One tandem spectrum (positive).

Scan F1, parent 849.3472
140.0705 18 (C7H10NO2+) | 203.1026 34 (C8H15N2O4+) | 231.0974 29 (C9H15N2O5+) | 244.0927 24 (C9H14N3O5+) | 245.0767 68 (C9H13N2O6+) | 246.0801 24 | 262.1032 34 (C9H16N3O6+) | 346.1244 33 (C13H20N3O8+) | 347.1278 22 | 358.1609 21 | 475.1671 28 | 476.1702 29 | 571.2437 29 | 588.2513 29 (C24H38N5O12+) | 589.2543 78 | 699.3016 30 (C21H47N8O18+) | 717.3127 100 (C26H49N6O17+) | 833.3239 18
Identity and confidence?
Ion C33H53N8O18+, likely [M+H]+ of C33H52N8O18; structure open. Class: Carboxylic acids and derivatives. A better scan would help confirm this. (p = 0.76). RT 217 s.

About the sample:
Organism: Escherichia coli
Instrument: Orbitrap Fusion Lumos
Preparation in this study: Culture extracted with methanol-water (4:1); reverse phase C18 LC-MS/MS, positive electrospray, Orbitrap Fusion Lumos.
Extract: methanol-water (4:1)
Strain: BL21(DE3)
Material: bacterial culture
Method: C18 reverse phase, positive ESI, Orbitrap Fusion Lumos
Treatment: cholic acid and deoxycholic acid
Genotype: expressing Bifidobacterium bile salt hydrolase
Bile acid set: unconjugated (CD)
Dataset: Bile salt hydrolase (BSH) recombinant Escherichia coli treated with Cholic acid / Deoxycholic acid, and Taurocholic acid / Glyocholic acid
